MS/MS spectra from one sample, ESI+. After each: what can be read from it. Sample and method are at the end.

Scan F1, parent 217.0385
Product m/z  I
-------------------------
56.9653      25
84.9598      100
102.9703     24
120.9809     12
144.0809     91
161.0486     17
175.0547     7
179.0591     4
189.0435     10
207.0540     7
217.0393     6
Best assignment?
Likely calcium adduct ion: CaC7H13O5+. Confidence 0.66. RT 92 s.

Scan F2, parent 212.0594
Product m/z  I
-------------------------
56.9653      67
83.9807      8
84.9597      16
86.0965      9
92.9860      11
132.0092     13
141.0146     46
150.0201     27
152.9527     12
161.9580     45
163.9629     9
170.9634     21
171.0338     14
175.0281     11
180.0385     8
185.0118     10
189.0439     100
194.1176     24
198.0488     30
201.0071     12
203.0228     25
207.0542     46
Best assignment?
By mass alone: 86.0965 C5H12N+. RT 93 s.

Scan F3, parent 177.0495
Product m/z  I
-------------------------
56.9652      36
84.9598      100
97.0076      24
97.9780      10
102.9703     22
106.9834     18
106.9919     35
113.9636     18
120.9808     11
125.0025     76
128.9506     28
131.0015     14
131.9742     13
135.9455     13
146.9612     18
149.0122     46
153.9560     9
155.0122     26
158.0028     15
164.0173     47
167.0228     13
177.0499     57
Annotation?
No annotation. RT 93 s.

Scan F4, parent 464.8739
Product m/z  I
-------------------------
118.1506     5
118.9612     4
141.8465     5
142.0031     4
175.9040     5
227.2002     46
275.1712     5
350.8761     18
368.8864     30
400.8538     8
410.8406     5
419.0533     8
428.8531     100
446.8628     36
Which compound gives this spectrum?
Reads as inorganic or metal-containing ion. Confidence 0.80. RT 94 s.

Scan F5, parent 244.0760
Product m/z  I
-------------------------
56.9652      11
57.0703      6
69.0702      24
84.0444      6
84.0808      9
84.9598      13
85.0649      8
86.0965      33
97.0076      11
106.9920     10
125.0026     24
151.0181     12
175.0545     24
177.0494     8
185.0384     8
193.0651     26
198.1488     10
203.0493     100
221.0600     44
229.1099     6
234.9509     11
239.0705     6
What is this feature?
By mass alone: 86.0965 C5H12N+, 85.0649 C5H9O+, 84.0808 C5H10N+, 84.0444 C4H6NO+, 69.0702 C5H9+, 57.0703 C4H9+. Commonly read as 86.0965 (leucine or isoleucine immonium), though other structures fit. RT 95 s.

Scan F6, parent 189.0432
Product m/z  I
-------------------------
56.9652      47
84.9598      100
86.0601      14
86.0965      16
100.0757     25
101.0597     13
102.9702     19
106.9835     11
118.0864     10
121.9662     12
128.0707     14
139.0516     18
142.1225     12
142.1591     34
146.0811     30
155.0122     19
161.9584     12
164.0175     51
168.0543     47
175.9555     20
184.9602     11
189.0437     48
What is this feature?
Likely calcium adduct ion: CaC6H13O4+. Confidence 0.57. RT 96 s.

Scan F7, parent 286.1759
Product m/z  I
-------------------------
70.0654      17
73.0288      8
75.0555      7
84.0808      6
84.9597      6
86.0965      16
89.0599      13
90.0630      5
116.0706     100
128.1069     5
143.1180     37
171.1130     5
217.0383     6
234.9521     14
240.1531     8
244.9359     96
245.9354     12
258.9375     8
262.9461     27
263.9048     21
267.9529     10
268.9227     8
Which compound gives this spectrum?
Ion C13H24N3O4+, likely [M+H]+ of C13H23N3O4; structure open. Class: Carboxylic acids and derivatives. Confidence 0.81. RT 97 s.
Assigned peaks: 70.0654 C4H8N+; 73.0288 C3H5O2+; 75.0555 C2H7N2O+; 84.0808 C5H10N+; 86.0965 C5H12N+; 89.0599 C4H9O2+ (C9H15N3O2 lost); 116.0706 C5H10NO2+ (C8H14N2O2 lost); 128.1069 C7H14NO+ (C6H10N2O3 lost); 143.1180 C7H15N2O+ (C6H9NO3 lost); 171.1130 C8H15N2O2+ (C5H9NO2 lost)
Ranked candidates for C13H23N3O4 [M+H]+: CC(C)CC(N)C(=O)NCC(=O)N1CCCC1C(=O)O 0.19; Gly-Leu-Pro, CC(C)CC(NC(=O)CN)C(=O)N1CCCC1C(=O)O 0.14; Gly-Ile-Pro, CCC(C)C(NC(=O)CN)C(=O)N1CCCC1C(=O)O 0.12; Ile-Gly-Pro, CCC(C)C(N)C(=O)NCC(=O)N1CCCC1C(=O)O 0.08; Ala-Val-Pro, CC(N)C(=O)NC(C(=O)N1CCCC1C(=O)O)C(C)C 0.06; not listed 0.41

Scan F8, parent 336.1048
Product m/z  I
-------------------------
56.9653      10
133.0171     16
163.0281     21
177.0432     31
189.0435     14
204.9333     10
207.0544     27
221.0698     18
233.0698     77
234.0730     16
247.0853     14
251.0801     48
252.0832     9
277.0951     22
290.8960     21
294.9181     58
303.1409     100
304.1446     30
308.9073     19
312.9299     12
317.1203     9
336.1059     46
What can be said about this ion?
No annotation. RT 97 s.

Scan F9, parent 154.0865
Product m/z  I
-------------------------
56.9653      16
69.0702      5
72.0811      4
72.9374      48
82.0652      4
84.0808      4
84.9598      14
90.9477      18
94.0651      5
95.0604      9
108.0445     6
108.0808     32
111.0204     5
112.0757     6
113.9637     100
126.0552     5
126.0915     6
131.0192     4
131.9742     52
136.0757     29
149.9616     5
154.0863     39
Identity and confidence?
Composition C8H12NO2+; not identified further. A better scan would help confirm this. Some main peaks are unassigned, so the spectrum may be mixed. RT 97 s.

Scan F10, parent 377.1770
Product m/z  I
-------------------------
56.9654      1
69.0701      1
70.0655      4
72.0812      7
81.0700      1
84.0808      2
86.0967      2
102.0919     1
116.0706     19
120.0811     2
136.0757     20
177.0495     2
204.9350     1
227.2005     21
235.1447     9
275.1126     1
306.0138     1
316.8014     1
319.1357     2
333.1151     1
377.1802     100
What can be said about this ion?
By mass alone: 136.0757 C8H10NO+, 120.0811 C8H10N+, 116.0706 C5H10NO2+, 102.0919 C5H12NO+, 86.0967 C5H12N+, 84.0808 C5H10N+, 81.0700 C6H9+, 72.0812 C4H10N+, 70.0655 C4H8N+, 69.0701 C5H9+. Commonly read as 136.0757 (tyrosine immonium), 70.0655 (proline immonium), though other structures fit. RT 98 s.

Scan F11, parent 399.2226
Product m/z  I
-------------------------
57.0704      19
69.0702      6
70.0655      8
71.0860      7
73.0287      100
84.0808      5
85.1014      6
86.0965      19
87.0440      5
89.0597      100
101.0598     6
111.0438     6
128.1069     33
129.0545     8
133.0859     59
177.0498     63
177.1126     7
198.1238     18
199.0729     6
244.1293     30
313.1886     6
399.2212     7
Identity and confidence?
By mass alone: 129.0545 C6H9O3+, 128.1069 C7H14NO+, 101.0598 C5H9O2+, 89.0597 C4H9O2+, 87.0440 C4H7O2+, 86.0965 C5H12N+, 85.1014 C6H13+, 84.0808 C5H10N+, 73.0287 C3H5O2+, 71.0860 C5H11+, 70.0655 C4H8N+, 69.0702 C5H9+, 57.0704 C4H9+. Commonly read as 89.0597 (polyethylene glycol unit), 86.0965 (leucine or isoleucine immonium), though other structures fit. RT 98 s.

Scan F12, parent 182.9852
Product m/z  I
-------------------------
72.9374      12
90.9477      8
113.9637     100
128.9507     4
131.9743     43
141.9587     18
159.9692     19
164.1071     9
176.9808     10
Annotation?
Reads as inorganic or metal-containing ion. Confidence 0.80. RT 98 s.

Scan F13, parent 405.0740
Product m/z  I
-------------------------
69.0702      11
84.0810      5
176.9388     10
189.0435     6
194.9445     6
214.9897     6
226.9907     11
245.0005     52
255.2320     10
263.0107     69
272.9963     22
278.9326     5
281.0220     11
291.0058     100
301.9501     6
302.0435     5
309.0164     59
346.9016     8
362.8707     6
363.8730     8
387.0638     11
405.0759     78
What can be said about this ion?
Tentative formulas, best first: C10H21N4O9S2+ (79% of fragment height). Precursor loses H2O to 387.0638. By mass alone: 84.0810 C5H10N+, 69.0702 C5H9+. RT 99 s.

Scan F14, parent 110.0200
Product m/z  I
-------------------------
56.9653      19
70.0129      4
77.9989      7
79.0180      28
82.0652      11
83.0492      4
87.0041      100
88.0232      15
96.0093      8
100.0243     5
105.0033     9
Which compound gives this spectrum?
Likely magnesium adduct ion: MgC2H4N3O+. Confidence 0.91. RT 99 s.

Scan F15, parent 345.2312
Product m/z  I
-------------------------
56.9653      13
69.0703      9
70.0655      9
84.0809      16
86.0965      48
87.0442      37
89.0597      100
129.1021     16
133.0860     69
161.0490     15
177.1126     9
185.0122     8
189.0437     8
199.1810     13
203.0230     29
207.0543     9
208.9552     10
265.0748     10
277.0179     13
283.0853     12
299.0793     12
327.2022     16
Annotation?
Tentative composition C14H34NO8+. What was isolated is the M+1 isotope of that ion. Confidence 0.89. RT 100 s.

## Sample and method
Source: Homo sapiens
Mass spectrometer: Q Exactive
Study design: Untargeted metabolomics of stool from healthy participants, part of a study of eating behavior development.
Sample metadata: method: C18 RP-UHPLC, Q Exactive, positive mode; extract: ethanol-water (9:1); clinical group: healthy; material: stool
Study: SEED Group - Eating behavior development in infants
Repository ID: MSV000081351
